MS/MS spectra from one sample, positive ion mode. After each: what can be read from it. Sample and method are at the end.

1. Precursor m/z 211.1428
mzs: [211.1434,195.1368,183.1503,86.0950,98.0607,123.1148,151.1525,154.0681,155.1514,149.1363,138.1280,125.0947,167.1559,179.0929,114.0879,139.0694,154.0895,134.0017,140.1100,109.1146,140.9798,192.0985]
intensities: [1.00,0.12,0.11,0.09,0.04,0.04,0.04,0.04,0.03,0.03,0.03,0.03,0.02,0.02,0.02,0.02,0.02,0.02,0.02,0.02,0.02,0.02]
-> Composition C11H19N2O2+; not identified further. A better scan would help confirm this. RT = 3.7 min

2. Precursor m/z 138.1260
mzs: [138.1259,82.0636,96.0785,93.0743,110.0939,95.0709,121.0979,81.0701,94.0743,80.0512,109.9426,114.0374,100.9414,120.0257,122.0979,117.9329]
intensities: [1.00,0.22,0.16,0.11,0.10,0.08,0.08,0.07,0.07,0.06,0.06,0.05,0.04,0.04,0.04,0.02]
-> Neutral losses: NH3 to 121.0979, C2H4 to 110.0939, C3H6 to 96.0785, C4H8 to 82.0636. Fragments with one fitting formula: 81.0701 C6H9+. RT = 3.5 min

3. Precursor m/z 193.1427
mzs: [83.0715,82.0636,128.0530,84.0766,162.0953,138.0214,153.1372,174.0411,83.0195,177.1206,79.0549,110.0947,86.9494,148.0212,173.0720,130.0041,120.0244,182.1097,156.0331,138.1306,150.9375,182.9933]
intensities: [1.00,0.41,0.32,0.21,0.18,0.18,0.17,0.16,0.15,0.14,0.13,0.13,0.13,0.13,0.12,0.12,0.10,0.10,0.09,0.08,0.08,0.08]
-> No confident match or formula. RT = 3.5 min

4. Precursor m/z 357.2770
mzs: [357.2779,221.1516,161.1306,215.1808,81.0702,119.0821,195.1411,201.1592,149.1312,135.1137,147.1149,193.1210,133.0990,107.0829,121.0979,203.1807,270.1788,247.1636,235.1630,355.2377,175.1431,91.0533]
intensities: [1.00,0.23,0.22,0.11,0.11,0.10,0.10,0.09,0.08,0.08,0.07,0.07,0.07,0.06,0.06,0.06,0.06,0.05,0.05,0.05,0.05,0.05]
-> Tentative composition C24H37O2+. RT = 3.6 min

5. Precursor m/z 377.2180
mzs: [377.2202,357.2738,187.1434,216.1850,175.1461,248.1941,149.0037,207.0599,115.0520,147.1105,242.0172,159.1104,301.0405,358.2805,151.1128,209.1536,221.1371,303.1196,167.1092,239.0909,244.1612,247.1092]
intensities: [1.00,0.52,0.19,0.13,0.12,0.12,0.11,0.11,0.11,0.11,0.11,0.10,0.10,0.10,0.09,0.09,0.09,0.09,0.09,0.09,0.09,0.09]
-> Tentative composition C22H30N2NaO2+. Another ion of the same compound would help confirm this. RT = 3.6 min

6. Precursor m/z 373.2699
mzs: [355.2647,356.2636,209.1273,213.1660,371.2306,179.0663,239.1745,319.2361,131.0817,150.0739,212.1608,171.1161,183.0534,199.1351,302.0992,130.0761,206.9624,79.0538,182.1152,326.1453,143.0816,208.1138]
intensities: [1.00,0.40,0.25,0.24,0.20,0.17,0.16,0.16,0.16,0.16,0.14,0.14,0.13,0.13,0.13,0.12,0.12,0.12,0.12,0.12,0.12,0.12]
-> Neutral losses: 3 H2O to 319.2361. Fragments with one fitting formula: 171.1161 C13H15+, 79.0538 C6H7+. RT = 3.5 min

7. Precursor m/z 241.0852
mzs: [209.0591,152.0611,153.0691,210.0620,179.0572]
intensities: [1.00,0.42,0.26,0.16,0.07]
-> Composition C15H13O3+; not identified further. A better scan would help confirm this. RT = 3.6 min.
Structure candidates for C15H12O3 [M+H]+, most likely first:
  0.47 Methyl 2-benzoylbenzoate, COC(=O)c1ccccc1C(=O)c1ccccc1
  0.53 other
Peak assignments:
  152.0611 C12H8+•
  153.0691 C12H9+ loss of C3H4O3
  209.0591 C14H9O2+ loss of CH4O

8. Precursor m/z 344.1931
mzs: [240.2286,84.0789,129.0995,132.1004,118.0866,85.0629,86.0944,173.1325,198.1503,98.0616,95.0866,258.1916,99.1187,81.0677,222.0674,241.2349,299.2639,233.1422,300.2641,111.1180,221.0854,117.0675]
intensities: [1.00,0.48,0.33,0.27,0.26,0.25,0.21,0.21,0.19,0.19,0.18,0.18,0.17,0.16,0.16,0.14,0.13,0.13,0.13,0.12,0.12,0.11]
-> Neutral losses: C3H2O3 to 258.1916. Fragments with one fitting formula: 118.0866 C5H12NO2+, 84.0789 C5H10N+. Commonly read as 84.0789 (lysine or pipecolate immonium), though other structures fit. RT = 3.5 min

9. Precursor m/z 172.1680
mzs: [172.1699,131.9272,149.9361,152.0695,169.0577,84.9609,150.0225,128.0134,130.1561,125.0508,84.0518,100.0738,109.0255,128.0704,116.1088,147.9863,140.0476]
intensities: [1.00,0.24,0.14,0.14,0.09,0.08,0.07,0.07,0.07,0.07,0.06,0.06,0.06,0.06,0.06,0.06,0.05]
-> Neutral losses: C2H2O to 130.1561. RT = 3.4 min

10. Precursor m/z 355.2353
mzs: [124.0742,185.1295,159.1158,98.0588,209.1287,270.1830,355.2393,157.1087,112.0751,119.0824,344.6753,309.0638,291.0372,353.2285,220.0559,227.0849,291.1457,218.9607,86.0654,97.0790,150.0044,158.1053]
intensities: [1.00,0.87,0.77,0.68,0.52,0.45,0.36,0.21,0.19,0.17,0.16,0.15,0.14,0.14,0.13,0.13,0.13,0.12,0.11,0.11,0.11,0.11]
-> Ion C22H31N2O2+, likely [M+H]+ of C22H30N2O2; structure open. A better scan would help confirm this. RT = 3.5 min.
Peak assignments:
  98.0588 C5H8NO+
  112.0751 C6H10NO+
  124.0742 C7H10NO+
  159.1158 C12H15+
  270.1830 C18H24NO+ loss of C4H7NO
  355.2393 precursor

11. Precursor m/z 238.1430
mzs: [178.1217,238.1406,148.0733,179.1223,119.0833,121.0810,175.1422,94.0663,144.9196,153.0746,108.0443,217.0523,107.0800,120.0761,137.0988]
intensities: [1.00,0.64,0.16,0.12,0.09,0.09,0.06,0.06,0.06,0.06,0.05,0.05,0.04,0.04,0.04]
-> Ion C13H20NO3+, likely [M+H]+ of C13H19NO3; structure open. RT = 3.4 min.
Peak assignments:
  108.0443 C6H6NO+
  119.0833 C9H11+
  148.0733 C9H10NO+ loss of C4H10O2
  178.1217 C11H16NO+ loss of C2H4O2
  238.1406 precursor

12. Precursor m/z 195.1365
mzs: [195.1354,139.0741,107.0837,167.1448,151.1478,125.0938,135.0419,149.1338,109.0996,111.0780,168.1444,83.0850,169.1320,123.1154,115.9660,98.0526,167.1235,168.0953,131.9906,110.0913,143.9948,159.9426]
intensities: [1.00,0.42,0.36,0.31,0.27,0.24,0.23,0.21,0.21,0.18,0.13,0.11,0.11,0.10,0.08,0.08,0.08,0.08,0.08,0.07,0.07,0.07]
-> Composition C12H19O2+; not identified further. A better scan would help confirm this. RT = 3.7 min

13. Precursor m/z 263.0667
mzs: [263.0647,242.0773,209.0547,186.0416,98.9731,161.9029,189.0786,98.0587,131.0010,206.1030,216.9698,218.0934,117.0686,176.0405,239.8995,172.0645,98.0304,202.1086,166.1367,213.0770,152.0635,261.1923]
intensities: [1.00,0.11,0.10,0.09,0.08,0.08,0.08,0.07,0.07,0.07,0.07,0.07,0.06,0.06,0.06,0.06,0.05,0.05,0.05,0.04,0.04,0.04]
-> Composition C15H12NaO3+; not identified further. Another ion of the same compound would help confirm this. RT = 3.6 min

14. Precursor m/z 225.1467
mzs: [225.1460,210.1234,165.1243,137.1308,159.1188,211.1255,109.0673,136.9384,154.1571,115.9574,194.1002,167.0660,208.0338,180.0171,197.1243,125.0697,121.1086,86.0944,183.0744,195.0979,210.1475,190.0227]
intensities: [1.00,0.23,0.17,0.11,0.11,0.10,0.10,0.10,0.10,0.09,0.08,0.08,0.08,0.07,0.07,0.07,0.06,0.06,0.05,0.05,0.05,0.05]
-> Neutral losses: C2H4O2 to 165.1243. RT = 3.4 min

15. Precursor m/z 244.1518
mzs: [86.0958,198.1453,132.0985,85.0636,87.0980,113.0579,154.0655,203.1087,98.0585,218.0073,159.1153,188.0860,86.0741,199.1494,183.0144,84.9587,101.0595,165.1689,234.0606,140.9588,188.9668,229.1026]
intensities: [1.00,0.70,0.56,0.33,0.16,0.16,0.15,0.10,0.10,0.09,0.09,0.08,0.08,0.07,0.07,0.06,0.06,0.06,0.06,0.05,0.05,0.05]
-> Tentative composition C15H19N2O+. What was isolated is the M+1 isotope of that ion. RT = 3.4 min

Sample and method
Study organism: Homo sapiens
Acquired on: maXis
Study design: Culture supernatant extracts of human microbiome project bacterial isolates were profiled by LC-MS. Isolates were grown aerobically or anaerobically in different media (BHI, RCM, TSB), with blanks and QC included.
Material: culture supernatant
Strain: Propionibacterium acnes HL086PA1
Extract: SPE, 100% methanol elution
Setting: anaerobic
Medium: reinforced clostridial medium
Method: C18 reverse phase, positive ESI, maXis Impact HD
Project: HMP cultures full set
Keywords: bacteria, cultures, gut
Accession: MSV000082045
